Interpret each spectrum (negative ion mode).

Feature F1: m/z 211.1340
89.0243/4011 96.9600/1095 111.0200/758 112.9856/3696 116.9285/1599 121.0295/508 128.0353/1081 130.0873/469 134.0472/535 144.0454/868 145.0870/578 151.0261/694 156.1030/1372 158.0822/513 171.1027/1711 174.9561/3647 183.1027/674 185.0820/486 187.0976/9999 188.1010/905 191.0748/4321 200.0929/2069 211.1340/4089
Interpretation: Best ion formula, uncertain: C12H19O3-. May be an in-source fragment. Some main peaks are unassigned, so the spectrum may be mixed.

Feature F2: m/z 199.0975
137.0973/666 [C9H13O- (loss of CH2O3)] 155.1079/9999 [C9H15O2- (loss of CO2)] 199.0980/1097 [precursor]
Interpretation: Ion C10H15O4-, likely [M-H]- of C10H16O4; structure open.
Chance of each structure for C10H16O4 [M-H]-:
- 11% 2,7-dimethyloct-4-enedioic acid, CC(CC=CCC(C)C(=O)O)C(=O)O
- 7% 2,6R-Dimethyl-2E-octen-1,8-dioic acid, CC(=CCCC(C)CC(=O)O)C(=O)O
- 82% other

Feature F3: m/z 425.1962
326.1874/1477 [C19H24N3O2- (loss of CH6ClNO2)] 389.2197/9999 [C20H29N4O4- (loss of HCl)] 425.1961/6552 [precursor]
Interpretation: Ion C20H30ClN4O4-, likely [M+Cl]- of C20H30N4O4; structure open.

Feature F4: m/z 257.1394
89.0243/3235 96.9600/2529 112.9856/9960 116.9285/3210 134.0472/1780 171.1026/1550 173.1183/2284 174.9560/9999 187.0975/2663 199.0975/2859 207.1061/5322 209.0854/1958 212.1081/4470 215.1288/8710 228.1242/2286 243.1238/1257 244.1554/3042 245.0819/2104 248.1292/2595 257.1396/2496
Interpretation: Precursor loses C2H2O to 215.1288. Fragments with one fitting formula: 173.1183 C9H17O3-, 171.1026 C9H15O3-, 89.0243 C3H5O3-.

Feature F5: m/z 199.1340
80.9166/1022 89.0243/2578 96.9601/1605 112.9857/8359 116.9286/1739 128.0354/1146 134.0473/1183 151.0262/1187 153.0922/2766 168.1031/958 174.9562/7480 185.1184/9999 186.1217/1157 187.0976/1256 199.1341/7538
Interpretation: Composition C11H19O3-; not identified further. Some main peaks are unassigned, so the spectrum may be mixed.

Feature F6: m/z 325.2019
137.0972/724 [C9H13O- (loss of C9H16O4)] 183.0122/1734 279.1965/770 [C17H27O3- (loss of CH2O2)] 307.1917/1034 [C18H27O4- (loss of H2O)] 325.2034/9999 [precursor]
Interpretation: Composition C18H29O5-; not identified further.

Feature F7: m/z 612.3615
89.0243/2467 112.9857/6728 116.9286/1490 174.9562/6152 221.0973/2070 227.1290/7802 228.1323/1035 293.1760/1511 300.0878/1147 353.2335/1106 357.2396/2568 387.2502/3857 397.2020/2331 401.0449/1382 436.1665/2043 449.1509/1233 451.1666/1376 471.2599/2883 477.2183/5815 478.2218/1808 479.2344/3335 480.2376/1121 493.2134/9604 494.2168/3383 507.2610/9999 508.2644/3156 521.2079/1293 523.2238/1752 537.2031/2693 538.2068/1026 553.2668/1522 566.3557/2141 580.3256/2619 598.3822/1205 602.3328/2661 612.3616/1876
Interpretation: Best ion formula, uncertain: C29H50N5O9-. A better scan would help confirm this. Some main peaks are unassigned, so the spectrum may be mixed.

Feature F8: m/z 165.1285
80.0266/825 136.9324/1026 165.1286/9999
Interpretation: Best ion formula, uncertain: C11H17O-. Another ion of the same compound would help confirm this.

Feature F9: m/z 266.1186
93.0709/319 [C7H9- (loss of C10H7NO2)] 222.1291/2091 [C16H16N- (loss of CO2)] 266.1189/9999 [precursor]
Interpretation: Ion C17H16NO2-, likely [M-H]- of C17H17NO2; structure open.

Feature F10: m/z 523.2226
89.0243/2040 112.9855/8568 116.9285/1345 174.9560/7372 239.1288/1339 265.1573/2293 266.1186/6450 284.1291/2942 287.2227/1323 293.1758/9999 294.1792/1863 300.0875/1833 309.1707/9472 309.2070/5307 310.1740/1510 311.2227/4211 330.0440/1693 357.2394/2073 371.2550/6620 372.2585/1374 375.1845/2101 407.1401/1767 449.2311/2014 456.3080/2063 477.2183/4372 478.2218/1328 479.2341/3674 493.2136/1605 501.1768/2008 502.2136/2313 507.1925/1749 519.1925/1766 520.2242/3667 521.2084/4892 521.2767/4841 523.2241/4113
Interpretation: Precursor loses CH2O to 493.2136, CO2 to 479.2341, CH2O2 to 477.2183. Fragments with one fitting formula: 89.0243 C3H5O3-.

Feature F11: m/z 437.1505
155.0377/591 156.0453/350 [C10H6NO-] 180.0455/481 267.0930/539 [C19H11N2- (loss of C8H10O4)] 311.0825/2373 [C20H11N2O2- (loss of C7H10O2)] 312.0892/346 339.0738/287 340.0839/403 437.1511/9999 [precursor]
Interpretation: Best ion formula, uncertain: C27H21N2O4-.
Chance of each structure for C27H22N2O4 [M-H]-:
- 27% Quinone C1-1, C=CC(C)(C)c1[nH]c2ccccc2c1C1=C(O)C(=O)C(c2c[nH]c3ccccc23)=C(O)C1=O
- 8% Semicochliodinol A, CC(C)=CCc1ccc2[nH]cc(C3=C(O)C(=O)C(c4c[nH]c5ccccc45)=C(O)C3=O)c2c1
- 7% CC(C)=CCn1cc(C2=C(O)C(=O)C(c3c[nH]c4ccccc34)=C(O)C2=O)c2ccccc21
- 3% CC(C)=CCc1cccc2[nH]cc(C3=C(O)C(=O)C(c4c[nH]c5ccccc45)=C(O)C3=O)c12
- 55% other

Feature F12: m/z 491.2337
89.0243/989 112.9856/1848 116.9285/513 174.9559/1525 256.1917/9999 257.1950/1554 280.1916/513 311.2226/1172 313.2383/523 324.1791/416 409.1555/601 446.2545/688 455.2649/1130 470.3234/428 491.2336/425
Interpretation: Composition C32H31N2O3-; not identified further. Another ion of the same compound would help confirm this.

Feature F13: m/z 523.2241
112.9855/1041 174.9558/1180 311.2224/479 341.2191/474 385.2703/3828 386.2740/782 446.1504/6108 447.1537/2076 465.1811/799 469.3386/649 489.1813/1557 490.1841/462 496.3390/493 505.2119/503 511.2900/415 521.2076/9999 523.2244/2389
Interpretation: Best ion formula, uncertain: C32H31N2O5-. A better scan would help confirm this.

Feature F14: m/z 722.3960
608.4036/9999 [C31H54N5O7- (loss of C2H3NaO4)] 609.4062/3620 610.4091/776 644.3804/4751 645.3835/1675 646.3782/1601 647.3807/525 654.4089/9359 [C32H56N5O9- (loss of CHNaO2)] 655.4118/3508 656.4146/773 671.3992/1492 [C33H57N3O11-•] 672.4022/475
Interpretation: Best ion formula, uncertain: C33H57N5NaO11-. Another ion of the same compound would help confirm this.

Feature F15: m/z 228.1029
158.0975/2810 [C11H12N- (loss of C3H2O2)] 186.0925/2081 [C12H12NO- (loss of C2H2O)] 228.1032/9999 [precursor]
Interpretation: Ion C14H14NO2-, likely [M-H]- of C14H15NO2; structure open.

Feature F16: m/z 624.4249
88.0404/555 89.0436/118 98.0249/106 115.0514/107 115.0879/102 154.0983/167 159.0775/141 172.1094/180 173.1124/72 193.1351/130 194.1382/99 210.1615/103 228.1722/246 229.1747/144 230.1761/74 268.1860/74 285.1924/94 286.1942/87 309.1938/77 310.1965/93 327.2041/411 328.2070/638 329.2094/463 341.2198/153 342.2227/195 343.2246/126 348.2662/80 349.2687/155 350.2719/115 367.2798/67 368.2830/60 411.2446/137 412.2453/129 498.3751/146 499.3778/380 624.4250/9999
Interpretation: Ion C32H56N5O7-, likely [M-H]- of C32H57N5O7; structure open. What was isolated is the M+2 isotope of that ion.
